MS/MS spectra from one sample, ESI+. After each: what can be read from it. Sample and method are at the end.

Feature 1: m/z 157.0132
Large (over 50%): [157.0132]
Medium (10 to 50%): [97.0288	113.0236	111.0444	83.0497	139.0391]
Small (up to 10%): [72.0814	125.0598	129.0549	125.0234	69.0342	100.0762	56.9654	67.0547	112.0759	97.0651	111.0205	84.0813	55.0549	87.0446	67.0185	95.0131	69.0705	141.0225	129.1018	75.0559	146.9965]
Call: Likely formula C6H4O5 ([M+H]+, ion C6H5O5+). RT 22 s.
Assigned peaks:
- 157.0132: C6H5O5+ precursor
- 113.0236: C5H5O3+
- 69.0342: C4H5O+

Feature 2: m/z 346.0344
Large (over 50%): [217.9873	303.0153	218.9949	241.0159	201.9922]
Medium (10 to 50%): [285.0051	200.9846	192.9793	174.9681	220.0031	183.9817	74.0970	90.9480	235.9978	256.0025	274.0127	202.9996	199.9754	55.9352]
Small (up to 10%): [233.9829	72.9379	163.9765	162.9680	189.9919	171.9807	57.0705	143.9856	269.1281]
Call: Likely iron adduct ion: FeC13H17NO5Na+. RT 22 s.

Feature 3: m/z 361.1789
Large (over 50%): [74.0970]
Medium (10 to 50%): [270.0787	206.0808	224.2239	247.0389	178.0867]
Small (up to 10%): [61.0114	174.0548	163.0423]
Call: Small ions: 74.0970 C4H12N+. Formula candidates: C19H26ClN4O+, score 0.15. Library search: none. RT 28 s.

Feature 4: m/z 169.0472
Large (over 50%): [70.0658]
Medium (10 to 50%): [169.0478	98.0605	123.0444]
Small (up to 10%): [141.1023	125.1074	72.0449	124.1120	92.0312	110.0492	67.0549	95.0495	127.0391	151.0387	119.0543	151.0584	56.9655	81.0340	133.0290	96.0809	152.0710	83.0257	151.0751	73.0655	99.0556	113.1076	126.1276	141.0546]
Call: Small ions: 127.0391 C6H7O3+, 67.0549 C5H7+. No formula scored well. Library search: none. RT 20 s.

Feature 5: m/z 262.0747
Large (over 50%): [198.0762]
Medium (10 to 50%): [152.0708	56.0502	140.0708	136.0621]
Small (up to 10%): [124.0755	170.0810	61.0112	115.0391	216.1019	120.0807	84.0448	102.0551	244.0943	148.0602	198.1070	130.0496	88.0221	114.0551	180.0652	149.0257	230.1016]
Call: Best ion formula, uncertain: C10H16NO5S+. RT 24 s.
Assigned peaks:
- 198.0762: C9H12NO4+
- 170.0810: C8H12NO3+
- 152.0708: C8H10NO2+
- 140.0708: C7H10NO2+
- 124.0755: C7H10NO+
- 115.0391: C5H7O3+
- 61.0112: C2H5S+
- 56.0502: C3H6N+

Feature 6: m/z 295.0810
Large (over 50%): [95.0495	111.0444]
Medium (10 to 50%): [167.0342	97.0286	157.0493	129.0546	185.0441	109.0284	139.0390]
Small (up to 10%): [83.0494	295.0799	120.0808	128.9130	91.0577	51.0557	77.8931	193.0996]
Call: Best ion formula, uncertain: C14H15O7+. This spectrum alone may not be enough to confirm it. RT 27 s.
Assigned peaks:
- 295.0799: C14H15O7+ precursor
- 185.0441: C8H9O5+
- 167.0342: C8H7O4+
- 157.0493: C7H9O4+
- 139.0390: C7H7O3+
- 129.0546: C6H9O3+
- 111.0444: C6H7O2+
- 109.0284: C6H5O2+
- 97.0286: C5H5O2+
- 95.0495: C6H7O+
- 83.0494: C5H7O+

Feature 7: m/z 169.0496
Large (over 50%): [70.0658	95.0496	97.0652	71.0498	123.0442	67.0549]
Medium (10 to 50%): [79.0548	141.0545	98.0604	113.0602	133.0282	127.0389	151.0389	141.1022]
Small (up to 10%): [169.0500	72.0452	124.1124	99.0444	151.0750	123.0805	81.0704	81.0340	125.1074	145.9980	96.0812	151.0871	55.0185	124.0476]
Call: Neutral losses: CO to 141.0545, 2 H2O to 133.0282, CH2O2 to 123.0442, C2H2O3 to 95.0496. Small ions: 151.0389 C8H7O3+, 127.0389 C6H7O3+, 123.0442 C7H7O2+, 113.0602 C6H9O2+, 99.0444 C5H7O2+, 97.0652 C6H9O+, 95.0496 C6H7O+, 81.0704 C6H9+, 81.0340 C5H5O+, 79.0548 C6H7+, 71.0498 C4H7O+, 67.0549 C5H7+. No formula scored well. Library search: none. RT 29 s.

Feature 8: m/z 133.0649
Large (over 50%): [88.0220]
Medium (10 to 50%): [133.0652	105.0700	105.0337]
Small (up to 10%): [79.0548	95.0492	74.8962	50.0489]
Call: Composition C9H9O+; not identified further. Some main peaks are unassigned, so the spectrum may be mixed. RT 34 s.

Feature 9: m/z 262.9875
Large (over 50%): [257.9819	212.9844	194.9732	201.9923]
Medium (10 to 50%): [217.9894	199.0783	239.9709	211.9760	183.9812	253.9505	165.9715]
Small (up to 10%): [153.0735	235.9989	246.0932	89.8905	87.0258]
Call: Likely inorganic or metal-containing ion. RT 30 s.

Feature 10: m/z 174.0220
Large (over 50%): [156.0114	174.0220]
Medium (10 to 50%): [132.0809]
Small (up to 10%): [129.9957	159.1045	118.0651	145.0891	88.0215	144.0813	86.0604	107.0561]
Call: [M+H]+ of C6H7NO3S; best candidate, uncertain: 2-(1-hydroxyethyl)-1,3-thiazole-4-carboxylic acid, CC(O)c1nc(C(=O)O)cs1. Class: Azoles. RT 34 s.
Assigned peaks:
- 174.0220: C6H8NO3S+ precursor
- 156.0114: C6H6NO2S+
- 129.9957: C4H4NO2S+
Ranked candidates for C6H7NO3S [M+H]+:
- 2-(1-hydroxyethyl)-1,3-thiazole-4-carboxylic acid, CC(O)c1nc(C(=O)O)cs1: 0.69
- none of these: 0.31

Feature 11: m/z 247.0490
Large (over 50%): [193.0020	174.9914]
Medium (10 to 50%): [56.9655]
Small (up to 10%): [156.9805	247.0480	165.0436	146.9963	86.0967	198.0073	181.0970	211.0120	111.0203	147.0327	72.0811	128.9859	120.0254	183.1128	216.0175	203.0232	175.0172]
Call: Likely metal adduct ion. RT 20 s.

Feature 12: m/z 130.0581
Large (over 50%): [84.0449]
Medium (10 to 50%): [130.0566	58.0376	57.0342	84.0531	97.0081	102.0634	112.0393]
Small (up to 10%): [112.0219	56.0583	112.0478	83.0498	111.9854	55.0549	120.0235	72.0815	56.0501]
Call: Composition C6H9O3+; not identified further. What was isolated is the M+1 isotope of that ion. RT 29 s.

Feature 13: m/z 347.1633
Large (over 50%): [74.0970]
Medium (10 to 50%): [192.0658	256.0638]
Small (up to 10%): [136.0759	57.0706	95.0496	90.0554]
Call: Small ions: 136.0759 C8H10NO+, 74.0970 C4H12N+. Formula candidates: C15H27N2O5S+, score 0.13. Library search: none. RT 26 s.

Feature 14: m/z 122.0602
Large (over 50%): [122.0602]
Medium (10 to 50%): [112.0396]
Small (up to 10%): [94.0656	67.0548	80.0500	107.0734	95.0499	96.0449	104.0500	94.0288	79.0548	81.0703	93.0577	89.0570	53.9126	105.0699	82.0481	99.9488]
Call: Composition C7H8NO+; not identified further. RT 22 s.

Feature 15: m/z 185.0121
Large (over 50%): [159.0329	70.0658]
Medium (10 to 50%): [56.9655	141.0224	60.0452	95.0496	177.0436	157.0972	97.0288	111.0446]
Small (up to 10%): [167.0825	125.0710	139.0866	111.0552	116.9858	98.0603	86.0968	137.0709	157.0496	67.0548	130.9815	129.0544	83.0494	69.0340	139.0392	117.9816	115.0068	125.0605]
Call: Neutral losses: CO2 to 141.0224. Small ions: 97.0288 C5H5O2+. No formula scored well. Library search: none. RT 20 s.

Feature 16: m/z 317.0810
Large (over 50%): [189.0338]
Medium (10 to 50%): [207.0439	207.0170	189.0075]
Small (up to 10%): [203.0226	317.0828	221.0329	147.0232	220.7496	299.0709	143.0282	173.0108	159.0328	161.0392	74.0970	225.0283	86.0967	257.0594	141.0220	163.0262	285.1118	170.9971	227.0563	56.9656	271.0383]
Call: Formula candidates: C12H17N2O6S+, score 0.11. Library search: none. RT 19 s.

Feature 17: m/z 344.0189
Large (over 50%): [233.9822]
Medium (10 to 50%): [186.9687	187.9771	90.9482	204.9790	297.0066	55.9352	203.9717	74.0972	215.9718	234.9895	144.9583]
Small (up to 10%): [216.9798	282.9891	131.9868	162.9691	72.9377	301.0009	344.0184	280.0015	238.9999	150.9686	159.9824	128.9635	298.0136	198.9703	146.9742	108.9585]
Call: Likely inorganic or metal-containing ion. RT 25 s.

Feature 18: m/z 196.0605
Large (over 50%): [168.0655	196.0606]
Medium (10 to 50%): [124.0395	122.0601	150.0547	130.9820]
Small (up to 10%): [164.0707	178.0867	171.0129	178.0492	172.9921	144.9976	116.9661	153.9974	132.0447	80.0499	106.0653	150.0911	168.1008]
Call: Likely formula C9H9NO4 ([M+H]+, ion C9H10NO4+). RT 36 s.
Assigned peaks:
- 196.0606: C9H10NO4+ precursor
- 168.0655: C8H10NO3+
- 150.0547: C8H8NO2+
- 124.0395: C6H6NO2+
- 122.0601: C7H8NO+

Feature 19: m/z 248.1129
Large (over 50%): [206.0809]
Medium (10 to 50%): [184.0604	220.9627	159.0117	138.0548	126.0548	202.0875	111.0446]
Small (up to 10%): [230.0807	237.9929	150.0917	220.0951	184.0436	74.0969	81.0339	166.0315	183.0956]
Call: Composition C10H18NO6+; not identified further. A better scan would help confirm this. RT 22 s.

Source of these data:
Listed for the study as a whole: Botrytis cinerea, Bacillus subtilis
MS platform: Q Exactive HF
Study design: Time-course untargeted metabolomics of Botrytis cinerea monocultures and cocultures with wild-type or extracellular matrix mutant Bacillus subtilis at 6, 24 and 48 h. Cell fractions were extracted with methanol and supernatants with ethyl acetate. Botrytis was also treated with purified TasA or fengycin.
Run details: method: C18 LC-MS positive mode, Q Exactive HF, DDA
Dataset: Botrytis-Bacillus - Interaction
